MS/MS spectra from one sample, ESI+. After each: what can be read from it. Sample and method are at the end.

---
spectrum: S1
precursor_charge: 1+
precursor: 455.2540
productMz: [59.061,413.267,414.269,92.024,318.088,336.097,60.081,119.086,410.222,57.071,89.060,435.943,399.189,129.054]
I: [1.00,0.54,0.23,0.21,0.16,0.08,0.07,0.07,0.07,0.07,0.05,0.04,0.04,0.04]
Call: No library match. No confident formula. By mass alone: 119.086 C9H11+, 89.060 C4H9O2+, 60.081 C3H10N+, 57.071 C4H9+. Retention time: 2.6 min.

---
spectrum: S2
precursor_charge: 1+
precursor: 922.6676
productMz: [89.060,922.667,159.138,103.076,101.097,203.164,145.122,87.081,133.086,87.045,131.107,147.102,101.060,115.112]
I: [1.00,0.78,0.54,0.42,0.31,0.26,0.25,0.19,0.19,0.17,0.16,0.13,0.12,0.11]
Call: Tentative composition C45H96NO17+. Retention time: 2.4 min.
Peak formulas, by exact mass: m/z 87.045 C4H7O2+ | m/z 87.081 C5H11O+ | m/z 89.060 C4H9O2+ | m/z 101.060 C5H9O2+ | m/z 101.097 C6H13O+ | m/z 103.076 C5H11O2+ | m/z 115.112 C7H15O+ | m/z 131.107 C7H15O2+ | m/z 133.086 C6H13O3+ | m/z 145.122 C8H17O2+ | m/z 147.102 C7H15O3+ | m/z 159.138 C9H19O2+ | m/z 203.164 C11H23O3+ | m/z 922.667 C45H96NO17+ precursor

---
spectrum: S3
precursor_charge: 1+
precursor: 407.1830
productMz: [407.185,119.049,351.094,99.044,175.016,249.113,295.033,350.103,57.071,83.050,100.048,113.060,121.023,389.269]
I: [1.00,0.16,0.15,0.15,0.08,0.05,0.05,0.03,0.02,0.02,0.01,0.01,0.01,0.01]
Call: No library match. No confident formula. By mass alone: 113.060 C6H9O2+, 99.044 C5H7O2+, 83.050 C5H7O+. Retention time: 2.6 min.

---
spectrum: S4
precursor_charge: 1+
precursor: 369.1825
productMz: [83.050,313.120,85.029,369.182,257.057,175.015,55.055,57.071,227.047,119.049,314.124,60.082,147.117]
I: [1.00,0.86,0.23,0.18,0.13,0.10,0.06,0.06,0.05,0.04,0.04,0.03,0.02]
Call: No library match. No confident formula. By mass alone: 85.029 C4H5O2+, 83.050 C5H7O+. Commonly read as 85.029 (the acylcarnitine marker), though other structures fit. Retention time: 2.4 min.

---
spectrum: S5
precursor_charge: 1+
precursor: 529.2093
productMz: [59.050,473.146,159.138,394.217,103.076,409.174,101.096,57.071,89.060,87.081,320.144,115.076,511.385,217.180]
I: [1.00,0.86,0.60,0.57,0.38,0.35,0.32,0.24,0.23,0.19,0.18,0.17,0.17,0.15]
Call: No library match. No confident formula. By mass alone: 115.076 C6H11O2+, 103.076 C5H11O2+, 101.096 C6H13O+, 89.060 C4H9O2+, 87.081 C5H11O+. Commonly read as 89.060 (polyethylene glycol unit), though other structures fit. Retention time: 2.5 min.

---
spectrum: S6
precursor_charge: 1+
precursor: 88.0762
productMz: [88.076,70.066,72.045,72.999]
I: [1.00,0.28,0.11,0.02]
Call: Likely formula C4H9NO ([M+H]+, ion C4H10NO+). Retention time: 2.5 min.
Peak formulas, by exact mass: m/z 70.066 C4H8N+ loss of H2O | m/z 72.045 C3H6NO+ loss of CH4 | m/z 88.076 C4H10NO+ precursor

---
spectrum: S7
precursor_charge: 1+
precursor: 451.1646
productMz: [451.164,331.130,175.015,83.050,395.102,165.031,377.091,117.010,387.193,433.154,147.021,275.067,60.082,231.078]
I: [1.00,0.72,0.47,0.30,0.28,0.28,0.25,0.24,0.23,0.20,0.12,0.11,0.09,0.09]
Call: Tentative composition C19H33O8P2+. Retention time: 2.5 min.
Peak formulas, by exact mass: m/z 83.050 C5H7O+ | m/z 147.021 C5H8O3P+ | m/z 165.031 C5H10O4P+ | m/z 175.015 C6H8O4P+ | m/z 231.078 C10H16O4P+ | m/z 395.102 C15H25O8P2+ loss of C4H8 | m/z 433.154 C19H31O7P2+ loss of H2O | m/z 451.164 C19H33O8P2+ precursor

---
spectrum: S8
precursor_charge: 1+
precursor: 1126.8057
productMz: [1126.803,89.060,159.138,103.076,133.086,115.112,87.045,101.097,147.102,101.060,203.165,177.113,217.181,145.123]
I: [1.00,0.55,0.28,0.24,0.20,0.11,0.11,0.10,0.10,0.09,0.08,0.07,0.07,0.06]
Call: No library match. No confident formula. By mass alone: 159.138 C9H19O2+, 147.102 C7H15O3+, 145.123 C8H17O2+, 133.086 C6H13O3+, 115.112 C7H15O+, 103.076 C5H11O2+, 101.097 C6H13O+, 101.060 C5H9O2+, 89.060 C4H9O2+, 87.045 C4H7O2+. Commonly read as 133.086 (polyethylene glycol unit), 89.060 (polyethylene glycol unit), though other structures fit. Retention time: 2.5 min.

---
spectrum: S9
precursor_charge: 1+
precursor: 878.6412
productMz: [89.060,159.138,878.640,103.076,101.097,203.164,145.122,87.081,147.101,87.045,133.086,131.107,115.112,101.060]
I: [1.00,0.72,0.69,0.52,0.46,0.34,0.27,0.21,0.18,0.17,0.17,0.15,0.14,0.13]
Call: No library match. No confident formula. By mass alone: 133.086 C6H13O3+, 131.107 C7H15O2+, 115.112 C7H15O+, 103.076 C5H11O2+, 101.097 C6H13O+, 101.060 C5H9O2+, 89.060 C4H9O2+, 87.081 C5H11O+, 87.045 C4H7O2+. Commonly read as 133.086 (polyethylene glycol unit), 89.060 (polyethylene glycol unit), though other structures fit. Retention time: 2.5 min.

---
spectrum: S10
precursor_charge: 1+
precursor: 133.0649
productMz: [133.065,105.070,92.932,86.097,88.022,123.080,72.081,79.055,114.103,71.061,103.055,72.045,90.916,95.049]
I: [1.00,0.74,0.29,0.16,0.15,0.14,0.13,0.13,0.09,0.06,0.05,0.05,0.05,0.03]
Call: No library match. No confident formula. Precursor loses CO to 105.070. By mass alone: 105.070 C8H9+, 103.055 C8H7+, 86.097 C5H12N+, 79.055 C6H7+, 72.081 C4H10N+. Commonly read as 86.097 (leucine or isoleucine immonium), though other structures fit. Retention time: 2.6 min.

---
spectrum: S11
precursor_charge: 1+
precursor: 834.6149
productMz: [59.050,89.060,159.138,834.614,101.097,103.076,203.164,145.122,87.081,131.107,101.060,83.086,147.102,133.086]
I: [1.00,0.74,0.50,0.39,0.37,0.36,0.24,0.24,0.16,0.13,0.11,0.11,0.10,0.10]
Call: Likely formula C41H84O15 ([M+NH4]+, ion C41H88NO15+). Retention time: 2.6 min.
Peak formulas, by exact mass: m/z 59.050 C3H7O+ | m/z 83.086 C6H11+ | m/z 87.081 C5H11O+ | m/z 89.060 C4H9O2+ | m/z 101.060 C5H9O2+ | m/z 101.097 C6H13O+ | m/z 103.076 C5H11O2+ | m/z 131.107 C7H15O2+ | m/z 133.086 C6H13O3+ | m/z 145.122 C8H17O2+ | m/z 147.102 C7H15O3+ | m/z 159.138 C9H19O2+ | m/z 203.164 C11H23O3+ | m/z 834.614 C41H88NO15+ precursor

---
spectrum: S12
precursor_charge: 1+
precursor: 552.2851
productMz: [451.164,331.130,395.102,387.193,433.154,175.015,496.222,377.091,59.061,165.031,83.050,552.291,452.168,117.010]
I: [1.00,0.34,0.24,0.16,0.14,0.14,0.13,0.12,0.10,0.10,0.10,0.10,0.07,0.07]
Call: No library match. No confident formula. By mass alone: 83.050 C5H7O+. Retention time: 2.4 min.

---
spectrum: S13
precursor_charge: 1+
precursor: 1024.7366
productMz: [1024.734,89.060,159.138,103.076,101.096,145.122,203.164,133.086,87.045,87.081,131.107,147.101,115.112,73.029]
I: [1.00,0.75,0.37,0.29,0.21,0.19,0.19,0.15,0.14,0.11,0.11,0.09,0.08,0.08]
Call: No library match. No confident formula. By mass alone: 133.086 C6H13O3+, 131.107 C7H15O2+, 115.112 C7H15O+, 103.076 C5H11O2+, 101.096 C6H13O+, 89.060 C4H9O2+, 87.081 C5H11O+, 87.045 C4H7O2+, 73.029 C3H5O2+. Commonly read as 133.086 (polyethylene glycol unit), 89.060 (polyethylene glycol unit), though other structures fit. Retention time: 2.5 min.

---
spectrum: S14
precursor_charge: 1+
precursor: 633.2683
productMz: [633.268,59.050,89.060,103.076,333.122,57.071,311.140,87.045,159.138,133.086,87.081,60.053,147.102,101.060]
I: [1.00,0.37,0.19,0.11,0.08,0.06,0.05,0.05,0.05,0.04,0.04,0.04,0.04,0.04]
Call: [M+Na]+ of C35H38N4O6; a weak lead is C=CC1=C(C)C(C=c2[nH]c(=Cc3[nH]c(C=C4NC(=O)C(C)=C4CCC(=O)OC)c(CCC(=O)OC)c3C)c(C)c2C=C)=NC1=O or something close to it. Likely class: Tetrapyrroles and derivatives. This ion alone may not settle the call. Retention time: 2.5 min.
Peak formulas, by exact mass: m/z 57.071 C4H9+ | m/z 59.050 C3H7O+ | m/z 87.045 C4H7O2+ | m/z 87.081 C5H11O+ | m/z 101.060 C5H9O2+ | m/z 103.076 C5H11O2+ | m/z 147.102 C7H15O3+ | m/z 159.138 C9H19O2+ | m/z 311.140 C18H19N2O3+ | m/z 333.122 C18H18N2NaO3+ | m/z 633.268 C35H38N4NaO6+ precursor

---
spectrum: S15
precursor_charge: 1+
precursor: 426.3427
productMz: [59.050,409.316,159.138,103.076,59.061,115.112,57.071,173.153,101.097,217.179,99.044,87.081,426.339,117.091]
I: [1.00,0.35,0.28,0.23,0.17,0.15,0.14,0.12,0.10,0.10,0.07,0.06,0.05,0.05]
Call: Likely formula C21H44O7 ([M+NH4]+, ion C21H48NO7+). Likely class: Organooxygen compounds. Retention time: 2.5 min.
Peak formulas, by exact mass: m/z 57.071 C4H9+ | m/z 59.050 C3H7O+ | m/z 87.081 C5H11O+ | m/z 99.044 C5H7O2+ | m/z 101.097 C6H13O+ | m/z 103.076 C5H11O2+ | m/z 115.112 C7H15O+ | m/z 117.091 C6H13O2+ | m/z 159.138 C9H19O2+ | m/z 173.153 C10H21O2+ | m/z 426.339 C21H48NO7+ precursor

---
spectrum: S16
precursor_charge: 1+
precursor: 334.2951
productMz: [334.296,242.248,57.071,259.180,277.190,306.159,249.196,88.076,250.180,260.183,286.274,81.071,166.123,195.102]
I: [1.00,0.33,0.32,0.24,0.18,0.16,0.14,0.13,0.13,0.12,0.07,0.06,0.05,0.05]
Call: Ion formula C18H40NO4+; adduct and structure open. This scan alone may not settle the call. Retention time: 2.4 min.

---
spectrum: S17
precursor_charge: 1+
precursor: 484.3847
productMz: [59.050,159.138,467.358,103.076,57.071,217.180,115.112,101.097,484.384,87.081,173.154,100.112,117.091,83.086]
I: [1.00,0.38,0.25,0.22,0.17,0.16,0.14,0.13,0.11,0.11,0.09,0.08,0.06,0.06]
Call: Tentative composition C24H54NO8+. Retention time: 2.6 min.
Peak formulas, by exact mass: m/z 57.071 C4H9+ | m/z 59.050 C3H7O+ | m/z 83.086 C6H11+ | m/z 87.081 C5H11O+ | m/z 101.097 C6H13O+ | m/z 103.076 C5H11O2+ | m/z 115.112 C7H15O+ | m/z 117.091 C6H13O2+ | m/z 159.138 C9H19O2+ | m/z 173.154 C10H21O2+ | m/z 217.180 C12H25O3+ | m/z 467.358 C24H51O8+ loss of NH3 | m/z 484.384 C24H54NO8+ precursor

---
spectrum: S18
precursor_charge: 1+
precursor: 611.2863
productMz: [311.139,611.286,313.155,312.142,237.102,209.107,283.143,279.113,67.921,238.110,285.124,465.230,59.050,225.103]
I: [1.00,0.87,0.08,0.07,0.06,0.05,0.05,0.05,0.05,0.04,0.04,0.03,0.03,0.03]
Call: Ion formula C35H39N4O6+; adduct and structure open. Retention time: 2.5 min.

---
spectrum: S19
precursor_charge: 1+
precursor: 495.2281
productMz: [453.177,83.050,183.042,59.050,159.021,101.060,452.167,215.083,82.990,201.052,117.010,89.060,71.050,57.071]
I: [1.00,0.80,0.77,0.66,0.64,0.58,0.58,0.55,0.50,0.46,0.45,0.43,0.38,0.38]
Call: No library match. No confident formula. By mass alone: 101.060 C5H9O2+, 89.060 C4H9O2+, 83.050 C5H7O+, 71.050 C4H7O+. Commonly read as 89.060 (polyethylene glycol unit), though other structures fit. Retention time: 2.4 min.

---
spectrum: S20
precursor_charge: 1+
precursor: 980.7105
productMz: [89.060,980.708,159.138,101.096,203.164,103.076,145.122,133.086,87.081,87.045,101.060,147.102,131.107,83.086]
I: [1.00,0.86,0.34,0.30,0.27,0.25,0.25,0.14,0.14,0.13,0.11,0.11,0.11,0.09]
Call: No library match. No confident formula. By mass alone: 147.102 C7H15O3+, 145.122 C8H17O2+, 133.086 C6H13O3+, 131.107 C7H15O2+, 103.076 C5H11O2+, 101.096 C6H13O+, 101.060 C5H9O2+, 89.060 C4H9O2+, 87.081 C5H11O+, 87.045 C4H7O2+, 83.086 C6H11+. Commonly read as 89.060 (polyethylene glycol unit), though other structures fit. Retention time: 2.5 min.

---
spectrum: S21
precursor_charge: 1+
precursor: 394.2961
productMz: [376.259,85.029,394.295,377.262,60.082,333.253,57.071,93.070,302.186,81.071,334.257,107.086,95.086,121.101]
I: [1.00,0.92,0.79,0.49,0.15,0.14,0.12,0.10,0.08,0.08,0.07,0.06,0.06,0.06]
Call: Tentative composition C23H40NO4+. Retention time: 2.4 min.

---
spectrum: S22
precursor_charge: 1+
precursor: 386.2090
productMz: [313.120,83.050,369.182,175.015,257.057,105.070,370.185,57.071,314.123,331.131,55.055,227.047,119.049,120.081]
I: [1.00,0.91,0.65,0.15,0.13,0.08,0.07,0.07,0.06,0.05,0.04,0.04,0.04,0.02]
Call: Tentative composition C19H33NO5P+. Retention time: 2.4 min.
Peak formulas, by exact mass: m/z 55.055 C4H7+ | m/z 57.071 C4H9+ | m/z 83.050 C5H7O+ | m/z 105.070 C8H9+ | m/z 175.015 C6H8O4P+ | m/z 227.047 C10H12O4P+ loss of C9H21NO | m/z 369.182 C19H30O5P+ loss of NH3

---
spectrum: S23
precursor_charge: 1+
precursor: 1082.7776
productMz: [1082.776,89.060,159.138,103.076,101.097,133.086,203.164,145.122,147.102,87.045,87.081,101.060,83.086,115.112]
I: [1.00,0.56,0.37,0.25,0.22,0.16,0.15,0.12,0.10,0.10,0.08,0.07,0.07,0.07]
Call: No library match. No confident formula. By mass alone: 159.138 C9H19O2+, 147.102 C7H15O3+, 133.086 C6H13O3+, 115.112 C7H15O+, 103.076 C5H11O2+, 101.097 C6H13O+, 101.060 C5H9O2+, 89.060 C4H9O2+, 87.081 C5H11O+, 87.045 C4H7O2+, 83.086 C6H11+. Commonly read as 133.086 (polyethylene glycol unit), 89.060 (polyethylene glycol unit), though other structures fit. Retention time: 2.6 min.

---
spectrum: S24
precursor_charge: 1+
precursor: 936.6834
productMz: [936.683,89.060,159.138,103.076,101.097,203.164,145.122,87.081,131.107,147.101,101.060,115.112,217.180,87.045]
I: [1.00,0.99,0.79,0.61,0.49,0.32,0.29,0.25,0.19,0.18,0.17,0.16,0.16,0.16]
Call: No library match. No confident formula. By mass alone: 145.122 C8H17O2+, 131.107 C7H15O2+, 115.112 C7H15O+, 103.076 C5H11O2+, 101.097 C6H13O+, 101.060 C5H9O2+, 89.060 C4H9O2+, 87.081 C5H11O+, 87.045 C4H7O2+. Commonly read as 89.060 (polyethylene glycol unit), though other structures fit. Retention time: 2.6 min.

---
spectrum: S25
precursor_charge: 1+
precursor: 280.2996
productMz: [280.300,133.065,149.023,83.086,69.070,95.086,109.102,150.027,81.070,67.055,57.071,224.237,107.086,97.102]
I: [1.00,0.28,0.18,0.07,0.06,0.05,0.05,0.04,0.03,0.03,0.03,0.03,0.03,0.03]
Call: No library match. No confident formula. By mass alone: 109.102 C8H13+, 97.102 C7H13+, 95.086 C7H11+, 83.086 C6H11+, 81.070 C6H9+, 69.070 C5H9+, 67.055 C5H7+, 57.071 C4H9+. Retention time: 2.5 min.

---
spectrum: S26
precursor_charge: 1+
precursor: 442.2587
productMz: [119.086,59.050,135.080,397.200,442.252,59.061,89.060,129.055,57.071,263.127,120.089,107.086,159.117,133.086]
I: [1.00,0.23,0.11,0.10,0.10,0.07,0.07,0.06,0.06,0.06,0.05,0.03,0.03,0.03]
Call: Tentative composition C26H36NO5+. This ion alone may not settle the call. Retention time: 2.5 min.
Peak formulas, by exact mass: m/z 57.071 C4H9+ | m/z 59.050 C3H7O+ | m/z 119.086 C9H11+ | m/z 129.055 C6H9O3+ | m/z 135.080 C9H11O+

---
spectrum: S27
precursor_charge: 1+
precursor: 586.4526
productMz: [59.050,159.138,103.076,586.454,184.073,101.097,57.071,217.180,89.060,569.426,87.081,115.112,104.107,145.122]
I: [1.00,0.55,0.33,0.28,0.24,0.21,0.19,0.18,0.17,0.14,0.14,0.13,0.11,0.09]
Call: Likely formula C29H60O10 ([M+NH4]+, ion C29H64NO10+). Retention time: 2.6 min.
Peak formulas, by exact mass: m/z 57.071 C4H9+ | m/z 59.050 C3H7O+ | m/z 87.081 C5H11O+ | m/z 89.060 C4H9O2+ | m/z 101.097 C6H13O+ | m/z 103.076 C5H11O2+ | m/z 115.112 C7H15O+ | m/z 145.122 C8H17O2+ | m/z 159.138 C9H19O2+ | m/z 184.073 C9H12O4+• | m/z 217.180 C12H25O3+ | m/z 569.426 C29H61O10+ loss of NH3 | m/z 586.454 C29H64NO10+ precursor

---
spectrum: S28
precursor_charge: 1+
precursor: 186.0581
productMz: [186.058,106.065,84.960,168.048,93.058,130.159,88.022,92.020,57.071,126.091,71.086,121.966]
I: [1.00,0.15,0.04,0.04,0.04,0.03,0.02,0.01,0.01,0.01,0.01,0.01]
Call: Tentative composition C8H12NO2S+. Retention time: 2.5 min.
Peak formulas, by exact mass: m/z 57.071 C4H9+ loss of C4H3NO2S | m/z 71.086 C5H11+ loss of C3HNO2S | m/z 88.022 C3H6NS+ loss of C5H6O2 | m/z 93.058 C6H7N+• | m/z 106.065 C7H8N+ loss of CH4O2S | m/z 126.091 C7H12NO+ loss of COS | m/z 168.048 C8H10NOS+ loss of H2O | m/z 186.058 C8H12NO2S+ precursor

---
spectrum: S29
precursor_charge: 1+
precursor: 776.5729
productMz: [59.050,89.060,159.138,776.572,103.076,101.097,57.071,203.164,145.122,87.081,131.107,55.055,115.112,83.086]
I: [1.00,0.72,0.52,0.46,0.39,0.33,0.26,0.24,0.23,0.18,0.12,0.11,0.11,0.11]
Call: Likely formula C38H78O14 ([M+NH4]+, ion C38H82NO14+). Retention time: 2.4 min.
Peak formulas, by exact mass: m/z 55.055 C4H7+ | m/z 57.071 C4H9+ | m/z 59.050 C3H7O+ | m/z 83.086 C6H11+ | m/z 87.081 C5H11O+ | m/z 89.060 C4H9O2+ | m/z 101.097 C6H13O+ | m/z 103.076 C5H11O2+ | m/z 115.112 C7H15O+ | m/z 131.107 C7H15O2+ | m/z 145.122 C8H17O2+ | m/z 159.138 C9H19O2+ | m/z 203.164 C11H23O3+ | m/z 776.572 C38H82NO14+ precursor

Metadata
Sample origin: Homo sapiens
Mass spectrometer: Q-Exactive MS
Study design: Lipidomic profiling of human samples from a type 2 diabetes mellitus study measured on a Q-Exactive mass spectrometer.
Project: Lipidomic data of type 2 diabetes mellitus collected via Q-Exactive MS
Tags: metabolomics
Accession: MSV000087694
